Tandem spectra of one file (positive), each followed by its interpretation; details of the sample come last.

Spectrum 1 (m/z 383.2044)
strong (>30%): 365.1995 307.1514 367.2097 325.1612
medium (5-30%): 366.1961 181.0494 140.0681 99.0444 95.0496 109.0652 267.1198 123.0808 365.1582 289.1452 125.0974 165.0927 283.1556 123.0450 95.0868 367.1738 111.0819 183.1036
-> Small ions: 123.0450 C7H7O2+, 109.0652 C7H9O+, 99.0444 C5H7O2+, 95.0496 C6H7O+. Observed at 128 s.

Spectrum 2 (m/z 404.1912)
strong (>30%): 272.1502 [C14H18N5O+]
medium (5-30%): 167.0701 [C9H11O3+] 273.1532 404.1923 [C19H26N5O5+ precursor] 193.0858 [C11H13O3+] 163.0753 [C10H11O2+]
weak (<5%): 99.0445 161.0595 260.1504 109.0651 151.0751 111.0808 125.0964 179.0701 95.0495 168.0737 174.0775 173.0704 123.0804 331.1157 165.0909 181.0864
-> Ion C19H26N5O5+, likely [M+H]+ of C19H25N5O5; structure open. Observed at 166 s.
Structure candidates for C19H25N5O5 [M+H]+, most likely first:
CCCCCC(=O)Cc1cnc2c3ncn(C4OC(CO)C(O)C4O)c3ncn12 (in silico) 18%
Nc1nc(C#CCCCC2(O)CCC2)nc2c1ncn2C1OC(CO)C(O)C1O 3%
other 79%

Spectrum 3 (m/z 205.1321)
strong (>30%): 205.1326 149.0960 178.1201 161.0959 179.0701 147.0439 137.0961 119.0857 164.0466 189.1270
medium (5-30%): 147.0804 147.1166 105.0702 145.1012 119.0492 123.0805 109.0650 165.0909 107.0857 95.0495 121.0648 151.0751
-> Tentative composition C10H18N2NaO+. This ion alone may not settle the call. Observed at 177 s.

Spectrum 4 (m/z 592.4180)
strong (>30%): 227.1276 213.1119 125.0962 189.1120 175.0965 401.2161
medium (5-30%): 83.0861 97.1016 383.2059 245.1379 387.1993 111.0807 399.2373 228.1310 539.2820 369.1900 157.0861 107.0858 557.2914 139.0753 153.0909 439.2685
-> Candidate ion formulas, none certain: C34H58NO7+ (78% of fragment height); C32H59NNaO7+ (78% of fragment height). Small ions: 111.0807 C7H11O+, 107.0858 C8H11+, 97.1016 C7H13+, 83.0861 C6H11+. Observed at 273 s.

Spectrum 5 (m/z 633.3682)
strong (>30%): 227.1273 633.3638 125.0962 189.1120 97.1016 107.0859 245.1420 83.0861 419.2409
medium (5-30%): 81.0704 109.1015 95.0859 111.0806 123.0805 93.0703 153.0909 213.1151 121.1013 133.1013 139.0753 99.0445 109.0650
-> Small ions: 109.1015 C8H13+, 107.0859 C8H11+, 99.0445 C5H7O2+, 97.1016 C7H13+, 95.0859 C7H11+, 93.0703 C7H9+, 83.0861 C6H11+, 81.0704 C6H9+. Observed at 288 s.

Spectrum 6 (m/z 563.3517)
strong (>30%): 563.3579 [C30H52NaO8+ precursor]
medium (5-30%): 125.0962 95.0859 [C7H11+] 227.1272 [C12H19O4+] 189.1120 [C9H17O4+] 447.2755 107.0859 [C8H11+] 97.1016 [C7H13+] 505.3152 81.0704 [C6H9+] 123.0807 93.0704 [C7H9+] 99.0445 [C5H7O2+] 363.2145 121.1012 245.1375 109.1014 [C8H13+] 83.0861 [C6H11+] 421.2577 111.0807 [C7H11O+] 149.0960 153.0908
-> Tentative composition C30H52NaO8+. This scan alone may not settle the call. Observed at 290 s.

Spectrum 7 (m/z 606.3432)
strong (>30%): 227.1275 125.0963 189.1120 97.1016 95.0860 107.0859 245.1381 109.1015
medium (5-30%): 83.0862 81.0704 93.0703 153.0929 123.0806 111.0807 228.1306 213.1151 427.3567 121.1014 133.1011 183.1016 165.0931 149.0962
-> Small ions: 109.1015 C8H13+, 107.0859 C8H11+, 97.1016 C7H13+, 95.0860 C7H11+, 93.0703 C7H9+, 83.0862 C6H11+, 81.0704 C6H9+. Observed at 291 s.

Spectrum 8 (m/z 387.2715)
strong (>30%): 387.2712 [C19H40NaO6+ precursor]
medium (5-30%): 93.0703 [C7H9+] 125.0962 189.1121 [C9H17O4+] 227.1274 97.1016 [C7H13+] 371.2432 201.1481 [C11H21O3+] 95.0859 [C7H11+] 81.0704 [C6H9+] 107.0858 [C8H11+] 109.1015 [C8H13+] 111.0807 [C7H11O+] 127.1119 [C8H15O+]
weak (<5%): 83.0861 [C6H11+] 91.0547 [C7H7+] 245.1375 [C10H22NaO5+] 121.1012 95.0497 [C6H7O+] 97.0652 [C6H9O+] 119.0856 [C9H11+] 79.0548 [C6H7+]
-> Ion C19H40NaO6+, likely [M+Na]+ of C19H40O6; structure open. Likely class: Organooxygen compounds. This ion alone may not settle the call. Observed at 305 s.

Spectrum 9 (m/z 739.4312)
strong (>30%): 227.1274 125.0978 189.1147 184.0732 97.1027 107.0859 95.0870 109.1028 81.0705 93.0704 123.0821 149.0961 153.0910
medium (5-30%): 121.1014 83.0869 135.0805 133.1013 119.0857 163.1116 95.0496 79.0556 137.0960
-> Small ions: 119.0857 C9H11+, 107.0859 C8H11+, 95.0496 C6H7O+, 93.0704 C7H9+, 81.0705 C6H9+. Observed at 311 s.

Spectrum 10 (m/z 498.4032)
strong (>30%): 89.0602 [C4H9O2+] 133.0860
medium (5-30%): 85.1017 [C6H13+] 177.1121 [C8H17O4+] 81.0704 [C6H9+] 95.0860 [C7H11+] 97.1016 [C7H13+] 125.0962 209.1171 [C12H17O3+] 481.3747 [C25H53O8+ (loss of NH3)] 107.0858 [C8H11+] 109.1015 [C8H13+] 87.0445 [C4H7O2+] 121.1014 227.1273 [C12H19O4+] 83.0861 [C6H11+] 93.0704 [C7H9+] 327.2007 [C14H31O8+] 189.1120 [C9H17O4+] 167.1065 [C10H15O2+] 135.1167 [C10H15+] 90.0635
-> Tentatively CCCCCCCCCCCOCCOCCOCCOCCOCCOCCOCCO or a related isomer (C25H52O8, [M+NH4]+). Likely class: Organooxygen compounds. Observed at 325 s.
Structure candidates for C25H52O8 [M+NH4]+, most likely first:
CCCCCCCCCCCOCCOCCOCCOCCOCCOCCOCCO 37%
other 63%

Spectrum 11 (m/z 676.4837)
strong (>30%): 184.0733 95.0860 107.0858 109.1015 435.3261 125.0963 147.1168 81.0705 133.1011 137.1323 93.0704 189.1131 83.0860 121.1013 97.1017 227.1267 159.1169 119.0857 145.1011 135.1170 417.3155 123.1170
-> Small ions: 159.1169 C12H15+, 147.1168 C11H15+, 145.1011 C11H13+, 137.1323 C10H17+, 135.1170 C10H15+, 123.1170 C9H15+, 119.0857 C9H11+, 109.1015 C8H13+, 107.0858 C8H11+, 97.1017 C7H13+, 95.0860 C7H11+, 93.0704 C7H9+, 83.0860 C6H11+, 81.0705 C6H9+. Observed at 337 s.

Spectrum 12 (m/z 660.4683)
strong (>30%): 95.0860 [C7H11+] 227.1273 [C12H19O4+] 125.0963 149.0597 [C9H9O2+] 81.0705 [C6H9+] 97.1016 [C7H13+] 109.1016 [C8H13+] 83.0862 [C6H11+] 189.1145 [C12H15NO+•] 107.0859 [C8H11+] 89.0603 313.2733 [C19H37O3+] 97.0652 [C6H9O+] 483.3701 [C28H51O6+] 93.0703 [C7H9+] 123.0806 111.0807 [C7H11O+] 121.1013 133.1011 85.0766 625.4288 [C35H61O9+ (loss of H2O + NH3)] 213.1149 [C14H15NO+•]
-> Ion formula C35H66NO10+; adduct and structure open. Likely class: Glycerolipids. This scan alone may not settle the call. Observed at 350 s.

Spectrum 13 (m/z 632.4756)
strong (>30%): 313.2738 [C19H37O3+] 95.0859 [C7H11+] 109.1014 [C8H13+] 81.0705 [C6H9+] 107.0858 [C8H11+] 125.0962 597.4396 [C34H61O8+ (loss of H2O + NH3)] 83.0861 [C6H11+] 227.1277 [C12H19O4+] 97.1016 [C7H13+] 341.1961 [C18H29O6+] 91.0584 143.0705 [C7H11O3+] 111.0809 [C7H11O+] 245.1376 [C12H21O5+] 123.1171 [C9H15+] 121.1015 93.0702 [C7H9+] 115.0759 [C6H11O2+] 89.0603 189.1145 [C12H15NO+•] 149.0978
-> Ion formula C34H66NO9+; adduct and structure open. This scan alone may not settle the call. Observed at 356 s.

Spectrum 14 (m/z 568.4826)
strong (>30%): 89.0602 133.0859
medium (5-30%): 177.1122 489.2870 85.1017 [C6H13+] 568.4786 [C30H66NO8+ precursor] 553.4299 523.4224 [C28H59O8+ (loss of C2H7N)] 371.2276 490.2872 117.0913 [C6H13O2+] 81.0704 [C6H9+] 87.0446 [C4H7O2+] 327.2002 [C14H31O8+] 97.0764 95.0859 [C7H11+] 137.0960 [C9H13O+] 85.0765
weak (<5%): 285.2791 [C18H37O2+] 237.0790 299.0667 97.1015 [C7H13+]
-> Tentative composition C30H66NO8+. Observed at 362 s.
Structure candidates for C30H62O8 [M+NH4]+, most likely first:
CCCCCCCCCCCCCCCCOCCOCCOCCOCCOCCOCCOCCO 29%
other 71%

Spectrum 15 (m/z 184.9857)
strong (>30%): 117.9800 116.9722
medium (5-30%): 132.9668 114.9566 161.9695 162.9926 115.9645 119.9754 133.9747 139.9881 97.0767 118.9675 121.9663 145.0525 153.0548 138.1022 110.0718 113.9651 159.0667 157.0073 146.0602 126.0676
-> Reads as inorganic or metal-containing ion. Observed at 403 s.

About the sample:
Source given for the study: drinking fountain
Instrument: Q Exactive
Preparation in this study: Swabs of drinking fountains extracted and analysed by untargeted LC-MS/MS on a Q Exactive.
Setting: public drinking fountain
Material: drinking fountain swab
Title: Wide MS Course Human Habitat Group 5
MassIVE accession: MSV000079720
